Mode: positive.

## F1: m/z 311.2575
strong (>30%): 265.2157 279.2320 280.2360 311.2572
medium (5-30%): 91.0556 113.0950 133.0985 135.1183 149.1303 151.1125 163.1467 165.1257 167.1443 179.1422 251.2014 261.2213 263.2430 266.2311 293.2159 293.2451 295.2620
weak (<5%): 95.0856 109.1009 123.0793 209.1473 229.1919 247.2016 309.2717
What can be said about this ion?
Tentatively the lipid FA 18:2;O methyl ester (C19H34O3, [M+H]+). Estimated probability 0.54. RT = 434 s.
Annotated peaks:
  95.0856 = C7H11+
  109.1009 = C8H13+
  113.0950 = C7H13O+
  123.0793 = C8H11O+
  151.1125 = C10H15O+
  163.1467 = C12H19+
  165.1257 = C11H17O+
  179.1422 = C12H19O+
  251.2014 = C16H27O2+ loss of C3H8O
  261.2213 = C18H29O+ loss of CH6O2
  265.2157 = C17H29O2+ loss of C2H6O
  279.2320 = C18H31O2+ loss of CH4O
  293.2451 = C19H33O2+ loss of H2O
  311.2572 = precursor

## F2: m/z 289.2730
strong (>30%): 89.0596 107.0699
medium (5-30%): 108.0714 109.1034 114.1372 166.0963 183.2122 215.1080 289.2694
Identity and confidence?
Likely formula C17H36O3 ([M+H]+, ion C17H37O3+). This scan alone may not settle the call. Estimated probability 0.89. RT = 427 s.
Annotated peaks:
  107.0699 = C4H11O3+
Candidates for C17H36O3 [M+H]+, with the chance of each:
  2-(2-tridecoxyethoxy)ethanol, CCCCCCCCCCCCCOCCOCCO (0.10)
  not listed (0.90)

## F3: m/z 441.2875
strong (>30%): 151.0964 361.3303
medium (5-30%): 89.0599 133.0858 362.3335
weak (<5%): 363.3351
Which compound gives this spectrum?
Tentatively 2-[2-(2-pentadecoxyethoxy)ethoxy]ethyl hydrogen sulfate, CCCCCCCCCCCCCCCOCCOCCOCCOS(=O)(=O)O or a related isomer (C21H44O7S, [M+H]+). Estimated probability 0.63. RT = 434 s.
Annotated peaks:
  89.0599 = C4H9O2+
  133.0858 = C6H13O3+
  151.0964 = C6H15O4+
  361.3303 = C21H45O4+ loss of SO3
Candidates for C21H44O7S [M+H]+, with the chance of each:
  2-[2-(2-pentadecoxyethoxy)ethoxy]ethyl hydrogen sulfate, CCCCCCCCCCCCCCCOCCOCCOCCOS(=O)(=O)O (0.63)
  not listed (0.37)

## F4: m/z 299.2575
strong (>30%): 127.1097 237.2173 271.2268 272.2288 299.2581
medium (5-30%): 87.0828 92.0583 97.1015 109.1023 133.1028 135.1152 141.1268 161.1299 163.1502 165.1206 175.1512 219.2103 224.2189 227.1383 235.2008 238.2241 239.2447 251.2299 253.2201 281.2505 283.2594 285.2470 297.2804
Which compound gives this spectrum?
Composition C18H35O3+; not identified further. Much of the strong signal is not assigned to this ion. RT = 437 s

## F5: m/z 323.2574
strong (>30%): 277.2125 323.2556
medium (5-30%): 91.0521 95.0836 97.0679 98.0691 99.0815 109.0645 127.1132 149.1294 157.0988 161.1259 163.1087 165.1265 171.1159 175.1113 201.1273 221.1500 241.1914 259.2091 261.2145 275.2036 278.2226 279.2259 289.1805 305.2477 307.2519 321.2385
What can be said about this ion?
Ion formula probably C20H35O3+. RT = 433 s

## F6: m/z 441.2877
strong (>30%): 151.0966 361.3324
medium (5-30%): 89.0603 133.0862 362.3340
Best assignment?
Tentatively 2-[2-(2-pentadecoxyethoxy)ethoxy]ethyl hydrogen sulfate, CCCCCCCCCCCCCCCOCCOCCOCCOS(=O)(=O)O or a related isomer (C21H44O7S, [M+H]+). Estimated probability 0.63. RT = 432 s.
Annotated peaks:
  89.0603 = C4H9O2+
  133.0862 = C6H13O3+
  151.0966 = C6H15O4+
  361.3324 = C21H45O4+ loss of SO3
Candidates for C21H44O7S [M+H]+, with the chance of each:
  2-[2-(2-pentadecoxyethoxy)ethoxy]ethyl hydrogen sulfate, CCCCCCCCCCCCCCCOCCOCCOCCOS(=O)(=O)O (0.63)
  not listed (0.37)

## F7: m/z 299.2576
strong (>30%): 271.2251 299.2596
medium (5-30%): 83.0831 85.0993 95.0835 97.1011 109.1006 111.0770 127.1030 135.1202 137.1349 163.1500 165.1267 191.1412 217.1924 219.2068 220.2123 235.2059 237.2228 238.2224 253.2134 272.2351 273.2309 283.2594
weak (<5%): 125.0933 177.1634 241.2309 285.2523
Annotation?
Composition C18H35O3+; not identified further. This scan alone may not settle the call. Estimated probability 0.95. RT = 436 s.
Annotated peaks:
  97.1011 = C7H13+
  109.1006 = C8H13+
  235.2059 = C16H27O+ loss of C2H8O2
  237.2228 = C16H29O+ loss of C2H6O2
  271.2251 = C16H31O3+ loss of C2H4
  299.2596 = precursor

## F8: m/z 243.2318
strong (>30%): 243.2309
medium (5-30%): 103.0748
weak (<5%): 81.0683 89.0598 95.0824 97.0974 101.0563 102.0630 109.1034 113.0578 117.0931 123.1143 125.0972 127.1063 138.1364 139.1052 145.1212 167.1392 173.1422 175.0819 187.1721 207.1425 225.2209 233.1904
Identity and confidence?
Likely formula C15H30O2 ([M+H]+, ion C15H31O2+). RT = 438 s

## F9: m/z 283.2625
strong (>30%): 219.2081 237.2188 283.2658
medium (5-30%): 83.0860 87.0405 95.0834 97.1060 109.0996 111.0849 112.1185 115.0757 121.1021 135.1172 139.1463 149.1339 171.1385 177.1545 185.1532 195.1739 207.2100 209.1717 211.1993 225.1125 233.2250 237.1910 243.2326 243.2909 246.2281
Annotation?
Low-mass fragments fit 171.1385 C10H19O2+, 83.0860 C6H11+. RT = 428 s

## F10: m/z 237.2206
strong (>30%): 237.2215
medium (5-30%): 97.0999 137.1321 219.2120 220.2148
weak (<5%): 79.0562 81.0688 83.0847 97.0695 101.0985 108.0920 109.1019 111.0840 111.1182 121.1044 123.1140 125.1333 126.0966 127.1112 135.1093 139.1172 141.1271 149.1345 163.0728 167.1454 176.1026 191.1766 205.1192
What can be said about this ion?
Likely formula C16H28O ([M+H]+, ion C16H29O+). Estimated probability 0.88. RT = 431 s.
Annotated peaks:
  81.0688 = C6H9+
  83.0847 = C6H11+
  97.0999 = C7H13+
  109.1019 = C8H13+
  125.1333 = C9H17+
  127.1112 = C8H15O+
  137.1321 = C10H17+
  141.1271 = C9H17O+ loss of C7H12
  219.2120 = C16H27+ loss of H2O
  237.2215 = precursor

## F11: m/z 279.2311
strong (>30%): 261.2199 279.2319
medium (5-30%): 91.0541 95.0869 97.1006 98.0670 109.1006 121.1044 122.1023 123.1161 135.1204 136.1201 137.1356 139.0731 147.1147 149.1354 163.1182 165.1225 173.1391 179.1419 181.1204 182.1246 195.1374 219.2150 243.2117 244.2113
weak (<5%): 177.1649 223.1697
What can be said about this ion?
Composition C18H31O2+; not identified further. RT = 424 s

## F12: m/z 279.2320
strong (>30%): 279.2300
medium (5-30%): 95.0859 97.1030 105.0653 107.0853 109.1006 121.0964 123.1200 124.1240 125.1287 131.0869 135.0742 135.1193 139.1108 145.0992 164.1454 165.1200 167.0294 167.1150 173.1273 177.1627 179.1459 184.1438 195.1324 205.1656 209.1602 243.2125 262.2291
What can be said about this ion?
Composition C18H31O2+; not identified further. RT = 427 s

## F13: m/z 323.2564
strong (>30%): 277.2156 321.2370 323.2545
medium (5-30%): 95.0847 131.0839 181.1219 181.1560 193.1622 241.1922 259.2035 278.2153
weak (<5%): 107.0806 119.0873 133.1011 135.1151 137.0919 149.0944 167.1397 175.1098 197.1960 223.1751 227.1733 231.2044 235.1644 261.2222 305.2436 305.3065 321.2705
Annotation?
Ion formula probably C20H35O3+. RT = 431 s

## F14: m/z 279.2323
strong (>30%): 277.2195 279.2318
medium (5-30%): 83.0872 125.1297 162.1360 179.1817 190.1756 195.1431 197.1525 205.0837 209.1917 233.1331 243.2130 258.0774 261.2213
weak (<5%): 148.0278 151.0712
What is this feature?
Composition C18H31O2+; not identified further. This scan alone may not settle the call. RT = 429 s

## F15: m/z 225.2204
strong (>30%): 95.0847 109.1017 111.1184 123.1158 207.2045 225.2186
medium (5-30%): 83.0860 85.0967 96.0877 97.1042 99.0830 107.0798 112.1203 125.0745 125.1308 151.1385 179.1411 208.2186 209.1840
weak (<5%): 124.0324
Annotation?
Likely formula C15H30O2 ([M+H-H2O]+, ion C15H29O+). This scan alone may not settle the call. Estimated probability 0.75. RT = 437 s.
Annotated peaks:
  83.0860 = C6H11+
  95.0847 = C7H11+
  109.1017 = C8H13+
  123.1158 = C9H15+
  225.2186 = precursor
Candidates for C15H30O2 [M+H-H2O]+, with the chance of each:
  Pentadecanoic acid, CCCCCCCCCCCCCCC(=O)O (0.14)
  not listed (0.86)

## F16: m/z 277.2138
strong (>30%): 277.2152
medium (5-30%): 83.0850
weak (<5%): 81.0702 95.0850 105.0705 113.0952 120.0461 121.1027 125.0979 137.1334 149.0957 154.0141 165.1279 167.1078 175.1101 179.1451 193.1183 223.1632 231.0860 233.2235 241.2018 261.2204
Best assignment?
Ion formula probably C18H29O2+. This scan alone may not settle the call. RT = 433 s

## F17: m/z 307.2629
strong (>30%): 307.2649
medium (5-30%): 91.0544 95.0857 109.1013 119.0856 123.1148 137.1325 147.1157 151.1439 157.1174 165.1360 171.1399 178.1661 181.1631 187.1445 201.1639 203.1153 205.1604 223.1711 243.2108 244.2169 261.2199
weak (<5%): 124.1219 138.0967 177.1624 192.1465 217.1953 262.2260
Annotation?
Tentatively the lipid FA 18:3 ethyl ester (C20H34O2, [M+H]+). Estimated probability 0.65. RT = 429 s.
Annotated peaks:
  91.0544 = C7H7+
  95.0857 = C7H11+
  109.1013 = C8H13+
  119.0856 = C9H11+
  137.1325 = C10H17+
  147.1157 = C11H15+
  177.1624 = C13H21+
  217.1953 = C16H25+ loss of C4H10O2
  243.2108 = C18H27+ loss of C2H8O2
  261.2199 = C18H29O+ loss of C2H6O
  307.2649 = precursor

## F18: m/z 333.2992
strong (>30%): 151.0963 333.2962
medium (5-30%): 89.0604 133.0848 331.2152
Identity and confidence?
Likely formula C19H40O4 ([M+H]+, ion C19H41O4+). This scan alone may not settle the call. Estimated probability 0.90. RT = 424 s.
Annotated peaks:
  151.0963 = C6H15O4+
  333.2962 = precursor
Candidates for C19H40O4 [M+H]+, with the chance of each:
  2-[2-(2-tridecoxyethoxy)ethoxy]ethanol, CCCCCCCCCCCCCOCCOCCOCCO (0.31)
  2-[2-(2-tridecan-5-yloxyethoxy)ethoxy]ethanol, CCCCCCCCC(CCCC)OCCOCCOCCO (0.04)
  2-[2-(2-tridecan-6-yloxyethoxy)ethoxy]ethanol, CCCCCCCC(CCCCC)OCCOCCOCCO (0.04)
  2-[2-[2-(2-pentyloctoxy)ethoxy]ethoxy]ethanol, CCCCCCC(CCCCC)COCCOCCOCCO (0.03)
  1-[2-[2-(2-hexoxyethoxy)ethoxy]ethoxy]heptane, CCCCCCCOCCOCCOCCOCCCCCC (0.03)
  not listed (0.55)

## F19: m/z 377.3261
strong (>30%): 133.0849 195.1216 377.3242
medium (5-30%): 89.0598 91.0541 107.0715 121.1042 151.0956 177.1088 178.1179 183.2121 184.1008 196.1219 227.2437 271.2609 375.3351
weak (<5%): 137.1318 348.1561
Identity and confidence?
Tentatively 2-[2-[2-(2-tridecoxyethoxy)ethoxy]ethoxy]ethanol, CCCCCCCCCCCCCOCCOCCOCCOCCO or a related isomer (C21H44O5, [M+H]+). Estimated probability 0.56. RT = 425 s.
Annotated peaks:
  91.0541 = C7H7+
  137.1318 = C10H17+
  151.0956 = C6H15O4+
  195.1216 = C8H19O5+
  271.2609 = C17H35O2+
  377.3242 = precursor
Candidates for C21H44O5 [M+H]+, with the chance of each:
  2-[2-[2-(2-tridecoxyethoxy)ethoxy]ethoxy]ethanol, CCCCCCCCCCCCCOCCOCCOCCOCCO (0.56)
  2-[2-[2-[2-(11-methyldodecoxy)ethoxy]ethoxy]ethoxy]ethanol, CC(C)CCCCCCCCCCOCCOCCOCCOCCO (0.04)
  not listed (0.40)

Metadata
Organism or sample type: Homo sapiens
Mass spectrometer: maXis
Preparation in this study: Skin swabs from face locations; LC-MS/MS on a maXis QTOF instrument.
Treatment: Colgate facial cleanser
Material: facial skin swab
Time: day 1, 24 hours after first use
Study: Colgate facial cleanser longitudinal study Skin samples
